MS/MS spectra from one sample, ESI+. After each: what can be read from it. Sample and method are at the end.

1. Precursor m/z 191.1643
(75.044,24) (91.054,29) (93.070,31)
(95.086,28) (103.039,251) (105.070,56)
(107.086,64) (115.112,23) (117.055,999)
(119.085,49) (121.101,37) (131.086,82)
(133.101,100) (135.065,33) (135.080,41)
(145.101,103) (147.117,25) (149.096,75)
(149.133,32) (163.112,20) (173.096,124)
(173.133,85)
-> Best ion formula, uncertain: C10H23O3+. A better scan would help confirm this. Much of the strong signal is not assigned to this ion. Observed at 7.0 min.

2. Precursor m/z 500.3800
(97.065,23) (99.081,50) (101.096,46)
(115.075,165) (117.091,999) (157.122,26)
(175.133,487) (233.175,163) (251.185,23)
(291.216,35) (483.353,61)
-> [M+NH4]+ of C24H50O9, probably PPG (8), CC(O)COC(C)COC(C)COC(C)COC(C)COC(C)COC(C)COC(C)CO. Class: Organooxygen compounds. Observed at 7.7 min.
Ranked candidates for C24H50O9 [M+NH4]+: PPG (8), CC(O)COC(C)COC(C)COC(C)COC(C)COC(C)COC(C)COC(C)CO, p=0.77; OCCCOCCCOCCCOCCCOCCCOCCCOCCCOCCCO, p=0.05; CC(O)COC(C)COC(C)COC(C)COCC(C)OCC(C)OCC(C)OCC(C)O, p=0.04; something else, p=0.14
Annotated peaks: 99.081 = C6H11O+; 101.096 = C6H13O+; 115.075 = C6H11O2+; 117.091 = C6H13O2+; 175.133 = C9H19O3+; 233.175 = C12H25O4+; 483.353 = C24H51O9+ loss of NH3

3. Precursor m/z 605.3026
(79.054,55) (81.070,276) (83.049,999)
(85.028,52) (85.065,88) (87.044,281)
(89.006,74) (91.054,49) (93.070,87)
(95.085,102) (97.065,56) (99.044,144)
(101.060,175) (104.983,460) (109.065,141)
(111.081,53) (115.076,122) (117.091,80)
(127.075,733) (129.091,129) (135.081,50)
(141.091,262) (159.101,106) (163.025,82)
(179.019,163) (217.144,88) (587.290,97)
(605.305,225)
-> Small ions: 159.101 C8H15O3+, 141.091 C8H13O2+, 135.081 C9H11O+, 129.091 C7H13O2+, 127.075 C7H11O2+, 117.091 C6H13O2+, 115.076 C6H11O2+, 111.081 C7H11O+, 109.065 C7H9O+, 101.060 C5H9O2+, 99.044 C5H7O2+, 97.065 C6H9O+, 95.085 C7H11+, 93.070 C7H9+, 87.044 C4H7O2+, 85.065 C5H9O+, 85.028 C4H5O2+, 83.049 C5H7O+, 81.070 C6H9+, 79.054 C6H7+. Ranked ion formulas (unconfirmed): C26H53O11S2+ (score 0.13, explains 93%). Observed at 7.1 min.

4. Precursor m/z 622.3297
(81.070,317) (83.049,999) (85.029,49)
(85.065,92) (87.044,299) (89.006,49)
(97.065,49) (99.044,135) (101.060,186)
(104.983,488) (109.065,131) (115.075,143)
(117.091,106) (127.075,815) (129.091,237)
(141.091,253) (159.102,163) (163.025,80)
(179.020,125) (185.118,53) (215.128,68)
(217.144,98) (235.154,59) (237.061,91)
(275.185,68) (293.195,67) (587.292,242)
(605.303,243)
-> Losses from the precursor: NH3 to 605.303, H2O + NH3 to 587.292. Small ions: 159.102 C8H15O3+, 141.091 C8H13O2+, 129.091 C7H13O2+, 127.075 C7H11O2+, 117.091 C6H13O2+, 115.075 C6H11O2+, 109.065 C7H9O+, 101.060 C5H9O2+, 99.044 C5H7O2+, 87.044 C4H7O2+, 85.065 C5H9O+, 83.049 C5H7O+, 81.070 C6H9+. Observed at 7.4 min.

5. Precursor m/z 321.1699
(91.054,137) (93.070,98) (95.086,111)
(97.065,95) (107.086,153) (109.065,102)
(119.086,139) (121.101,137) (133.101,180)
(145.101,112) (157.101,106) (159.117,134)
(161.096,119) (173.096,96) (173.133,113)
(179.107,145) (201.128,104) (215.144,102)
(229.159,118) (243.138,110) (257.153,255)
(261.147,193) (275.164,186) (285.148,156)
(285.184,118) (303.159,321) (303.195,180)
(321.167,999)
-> Losses from the precursor: H2O to 303.159, CH2O2 to 275.164, C2H4O2 to 261.147, CH2O2 + H2O to 257.153. Small ions: 159.117 C12H15+, 157.101 C12H13+, 145.101 C11H13+, 133.101 C10H13+, 121.101 C9H13+, 119.086 C9H11+, 109.065 C7H9O+, 107.086 C8H11+, 97.065 C6H9O+, 95.086 C7H11+, 93.070 C7H9+, 91.054 C7H7+. Often a marker: 91.054 (benzyl or tropylium); isomers are possible. Observed at 7.6 min.

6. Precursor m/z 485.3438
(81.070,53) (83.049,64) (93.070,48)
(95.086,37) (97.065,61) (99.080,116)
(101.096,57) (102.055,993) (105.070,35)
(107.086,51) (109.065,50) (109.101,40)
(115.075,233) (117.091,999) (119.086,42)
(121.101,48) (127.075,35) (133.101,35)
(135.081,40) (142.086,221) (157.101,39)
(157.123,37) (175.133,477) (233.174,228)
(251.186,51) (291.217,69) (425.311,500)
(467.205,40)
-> Best ion formula, uncertain: C22H49N2O9+. Observed at 7.4 min.
Annotated peaks: 81.070 = C6H9+; 83.049 = C5H7O+; 93.070 = C7H9+; 97.065 = C6H9O+; 99.080 = C6H11O+; 101.096 = C6H13O+; 102.055 = C4H8NO2+; 107.086 = C8H11+; 109.065 = C7H9O+; 109.101 = C8H13+; 115.075 = C6H11O2+; 117.091 = C6H13O2+; 119.086 = C9H11+; 121.101 = C9H13+; 142.086 = C7H12NO2+; 175.133 = C9H19O3+; 233.174 = C12H25O4+; 251.186 = C12H27O5+; 291.217 = C15H31O5+; 425.311 = C21H45O8+ loss of CH4N2O

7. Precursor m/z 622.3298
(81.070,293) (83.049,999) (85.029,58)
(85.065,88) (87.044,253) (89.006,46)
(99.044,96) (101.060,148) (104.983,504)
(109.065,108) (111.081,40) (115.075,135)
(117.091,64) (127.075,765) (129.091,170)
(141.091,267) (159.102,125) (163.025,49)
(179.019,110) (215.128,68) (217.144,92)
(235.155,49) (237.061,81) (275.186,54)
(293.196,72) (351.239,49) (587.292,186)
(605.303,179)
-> Losses from the precursor: NH3 to 605.303, H2O + NH3 to 587.292. Small ions: 159.102 C8H15O3+, 141.091 C8H13O2+, 129.091 C7H13O2+, 127.075 C7H11O2+, 117.091 C6H13O2+, 115.075 C6H11O2+, 109.065 C7H9O+, 101.060 C5H9O2+, 99.044 C5H7O2+, 87.044 C4H7O2+, 85.065 C5H9O+, 85.029 C4H5O2+, 83.049 C5H7O+, 81.070 C6H9+. Observed at 7.2 min.

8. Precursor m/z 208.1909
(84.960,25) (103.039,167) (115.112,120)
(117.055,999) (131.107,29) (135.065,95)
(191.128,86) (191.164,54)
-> Likely formula C10H22O3 ([M+NH4]+, ion C10H26NO3+). Much of the strong signal is not assigned to this ion. Observed at 6.9 min.

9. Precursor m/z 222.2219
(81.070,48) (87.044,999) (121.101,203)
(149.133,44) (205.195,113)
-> The ion is C15H28N+. Much of the strong signal is not assigned to this ion. Observed at 7.3 min.

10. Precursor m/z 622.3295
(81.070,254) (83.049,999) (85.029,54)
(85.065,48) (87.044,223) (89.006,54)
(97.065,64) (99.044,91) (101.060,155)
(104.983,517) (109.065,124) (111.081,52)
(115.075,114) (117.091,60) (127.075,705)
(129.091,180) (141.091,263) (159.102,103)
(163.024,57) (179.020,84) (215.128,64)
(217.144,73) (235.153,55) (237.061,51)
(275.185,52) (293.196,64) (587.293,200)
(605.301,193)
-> Losses from the precursor: NH3 to 605.301, H2O + NH3 to 587.293. Small ions: 159.102 C8H15O3+, 141.091 C8H13O2+, 129.091 C7H13O2+, 127.075 C7H11O2+, 117.091 C6H13O2+, 115.075 C6H11O2+, 111.081 C7H11O+, 109.065 C7H9O+, 101.060 C5H9O2+, 99.044 C5H7O2+, 97.065 C6H9O+, 87.044 C4H7O2+, 85.029 C4H5O2+, 83.049 C5H7O+, 81.070 C6H9+. Observed at 7.1 min.

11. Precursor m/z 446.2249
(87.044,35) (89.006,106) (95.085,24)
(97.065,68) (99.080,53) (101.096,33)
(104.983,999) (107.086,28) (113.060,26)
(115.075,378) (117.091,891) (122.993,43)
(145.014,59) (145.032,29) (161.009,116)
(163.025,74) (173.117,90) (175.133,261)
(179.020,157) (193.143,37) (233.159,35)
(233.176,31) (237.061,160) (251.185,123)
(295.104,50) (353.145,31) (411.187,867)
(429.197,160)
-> Best ion formula, uncertain: C18H40NO7S2+. Observed at 7.2 min.
Annotated peaks: 89.006 = C3H5OS+; 97.065 = C6H9O+; 99.080 = C6H11O+; 115.075 = C6H11O2+; 117.091 = C6H13O2+; 145.014 = C6H9S2+; 163.025 = C6H11OS2+; 173.117 = C9H17O3+; 175.133 = C9H19O3+; 179.020 = C6H11O2S2+; 237.061 = C9H17O3S2+; 251.185 = C12H27O5+; 411.187 = C18H35O6S2+ loss of H2O + NH3; 429.197 = C18H37O7S2+ loss of NH3

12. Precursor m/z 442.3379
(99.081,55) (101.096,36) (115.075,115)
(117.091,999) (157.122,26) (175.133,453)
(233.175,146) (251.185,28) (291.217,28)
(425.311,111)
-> [M+NH4]+ of C21H44O8, probably PPG (7), CC(O)COC(C)COC(C)COC(C)COC(C)COC(C)COC(C)CO. Class: Organooxygen compounds. Observed at 7.0 min.
Ranked candidates for C21H44O8 [M+NH4]+: PPG (7), CC(O)COC(C)COC(C)COC(C)COC(C)COC(C)COC(C)CO, p=0.76; CC(O)COCC(C)OCC(C)OCC(C)OCC(C)OCC(C)OCC(C)O, p=0.04; something else, p=0.20
Annotated peaks: 99.081 = C6H11O+; 115.075 = C6H11O2+; 117.091 = C6H13O2+; 175.133 = C9H19O3+; 233.175 = C12H25O4+; 425.311 = C21H45O8+ loss of NH3

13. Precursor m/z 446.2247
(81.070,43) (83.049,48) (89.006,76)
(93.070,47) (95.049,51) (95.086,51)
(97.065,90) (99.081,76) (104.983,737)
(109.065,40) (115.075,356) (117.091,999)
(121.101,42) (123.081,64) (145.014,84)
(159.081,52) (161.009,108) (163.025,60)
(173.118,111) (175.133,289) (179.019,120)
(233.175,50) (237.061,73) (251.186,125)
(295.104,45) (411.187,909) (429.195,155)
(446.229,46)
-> Best ion formula, uncertain: C18H40NO7S2+. Observed at 7.4 min.
Annotated peaks: 81.070 = C6H9+; 83.049 = C5H7O+; 89.006 = C3H5OS+; 93.070 = C7H9+; 95.049 = C6H7O+; 95.086 = C7H11+; 97.065 = C6H9O+; 99.081 = C6H11O+; 109.065 = C7H9O+; 115.075 = C6H11O2+; 117.091 = C6H13O2+; 121.101 = C9H13+; 123.081 = C8H11O+; 145.014 = C6H9S2+; 159.081 = C11H11O+; 161.009 = C6H9OS2+; 173.118 = C9H17O3+; 175.133 = C9H19O3+; 233.175 = C12H25O4+; 251.186 = C12H27O5+; 411.187 = C18H35O6S2+ loss of H2O + NH3; 446.229 = precursor

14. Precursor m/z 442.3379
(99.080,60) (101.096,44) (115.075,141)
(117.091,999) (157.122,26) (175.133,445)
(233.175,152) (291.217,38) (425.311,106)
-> [M+NH4]+ of C21H44O8, probably PPG (7), CC(O)COC(C)COC(C)COC(C)COC(C)COC(C)COC(C)CO. Class: Organooxygen compounds. Observed at 7.1 min.
Ranked candidates for C21H44O8 [M+NH4]+: PPG (7), CC(O)COC(C)COC(C)COC(C)COC(C)COC(C)COC(C)CO, p=0.76; CC(O)COCC(C)OCC(C)OCC(C)OCC(C)OCC(C)OCC(C)O, p=0.04; something else, p=0.20
Annotated peaks: 99.080 = C6H11O+; 101.096 = C6H13O+; 115.075 = C6H11O2+; 117.091 = C6H13O2+; 175.133 = C9H19O3+; 233.175 = C12H25O4+; 425.311 = C21H45O8+ loss of NH3

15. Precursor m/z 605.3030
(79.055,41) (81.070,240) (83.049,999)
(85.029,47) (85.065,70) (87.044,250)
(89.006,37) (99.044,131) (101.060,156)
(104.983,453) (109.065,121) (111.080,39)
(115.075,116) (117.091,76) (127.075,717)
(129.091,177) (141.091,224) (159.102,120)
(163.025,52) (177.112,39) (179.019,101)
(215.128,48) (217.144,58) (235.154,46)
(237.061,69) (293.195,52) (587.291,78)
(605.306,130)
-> Small ions: 159.102 C8H15O3+, 141.091 C8H13O2+, 129.091 C7H13O2+, 127.075 C7H11O2+, 117.091 C6H13O2+, 115.075 C6H11O2+, 109.065 C7H9O+, 101.060 C5H9O2+, 99.044 C5H7O2+, 87.044 C4H7O2+, 85.065 C5H9O+, 83.049 C5H7O+, 81.070 C6H9+. Observed at 7.3 min.

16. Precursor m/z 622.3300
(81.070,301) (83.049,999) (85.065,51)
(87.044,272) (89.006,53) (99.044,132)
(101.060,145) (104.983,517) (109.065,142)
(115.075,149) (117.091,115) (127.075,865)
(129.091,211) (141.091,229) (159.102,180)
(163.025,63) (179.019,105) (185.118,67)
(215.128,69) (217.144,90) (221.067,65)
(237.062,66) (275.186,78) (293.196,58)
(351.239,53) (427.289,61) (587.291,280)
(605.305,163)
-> Small ions: 159.102 C8H15O3+, 141.091 C8H13O2+, 129.091 C7H13O2+, 127.075 C7H11O2+, 117.091 C6H13O2+, 115.075 C6H11O2+, 109.065 C7H9O+, 101.060 C5H9O2+, 99.044 C5H7O2+, 87.044 C4H7O2+, 85.065 C5H9O+, 83.049 C5H7O+, 81.070 C6H9+. Ranked ion formulas (unconfirmed): C26H56NO11S2+ (score 0.15, explains 96%). Observed at 7.5 min.

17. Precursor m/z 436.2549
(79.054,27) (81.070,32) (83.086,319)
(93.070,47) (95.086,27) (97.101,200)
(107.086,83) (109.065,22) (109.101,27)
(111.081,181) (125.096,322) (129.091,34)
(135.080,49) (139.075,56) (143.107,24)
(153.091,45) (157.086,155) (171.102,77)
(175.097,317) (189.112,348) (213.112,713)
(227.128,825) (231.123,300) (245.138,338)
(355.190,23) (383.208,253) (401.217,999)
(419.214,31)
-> Best ion formula, uncertain: C20H38NO9+. Observed at 7.5 min.
Annotated peaks: 83.086 = C6H11+; 93.070 = C7H9+; 97.101 = C7H13+; 107.086 = C8H11+; 111.081 = C7H11O+; 125.096 = C8H13O+; 135.080 = C9H11O+; 139.075 = C8H11O2+; 153.091 = C9H13O2+; 157.086 = C8H13O3+; 171.102 = C9H15O3+; 175.097 = C8H15O4+; 189.112 = C9H17O4+; 213.112 = C11H17O4+; 227.128 = C12H19O4+; 231.123 = C11H19O5+; 245.138 = C12H21O5+; 401.217 = C20H33O8+ loss of H2O + NH3

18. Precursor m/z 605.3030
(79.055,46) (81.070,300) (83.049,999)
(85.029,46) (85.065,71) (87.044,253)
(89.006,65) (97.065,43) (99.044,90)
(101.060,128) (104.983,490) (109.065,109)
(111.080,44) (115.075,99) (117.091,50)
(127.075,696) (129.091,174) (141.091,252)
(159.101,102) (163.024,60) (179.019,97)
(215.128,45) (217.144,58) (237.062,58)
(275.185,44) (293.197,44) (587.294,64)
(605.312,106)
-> Small ions: 159.101 C8H15O3+, 141.091 C8H13O2+, 129.091 C7H13O2+, 127.075 C7H11O2+, 115.075 C6H11O2+, 109.065 C7H9O+, 101.060 C5H9O2+, 99.044 C5H7O2+, 87.044 C4H7O2+, 85.065 C5H9O+, 83.049 C5H7O+, 81.070 C6H9+. Ranked ion formulas (unconfirmed): C26H53O11S2+ (score 0.15, explains 97%). Observed at 7.2 min.

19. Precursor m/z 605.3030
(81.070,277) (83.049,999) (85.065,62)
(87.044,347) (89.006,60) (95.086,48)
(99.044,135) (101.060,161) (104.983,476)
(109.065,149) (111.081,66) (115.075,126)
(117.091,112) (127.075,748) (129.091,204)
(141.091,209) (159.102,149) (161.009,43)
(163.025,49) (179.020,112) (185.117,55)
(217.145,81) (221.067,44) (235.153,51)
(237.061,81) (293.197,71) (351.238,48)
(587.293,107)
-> Losses from the precursor: H2O to 587.293. Small ions: 159.102 C8H15O3+, 141.091 C8H13O2+, 129.091 C7H13O2+, 127.075 C7H11O2+, 117.091 C6H13O2+, 115.075 C6H11O2+, 111.081 C7H11O+, 109.065 C7H9O+, 101.060 C5H9O2+, 99.044 C5H7O2+, 87.044 C4H7O2+, 85.065 C5H9O+, 83.049 C5H7O+, 81.070 C6H9+. Observed at 7.5 min.

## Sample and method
Source given for the study: environmental samples
MS platform: Q Exactive
Preparation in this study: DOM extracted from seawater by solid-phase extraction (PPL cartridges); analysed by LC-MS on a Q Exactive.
This injection: extract: solid-phase extraction (PPL); method: Q Exactive LC-MS; setting: coral reef; material: coral reef seawater dissolved organic matter
Data set: DOM - Curacao Coral Reef
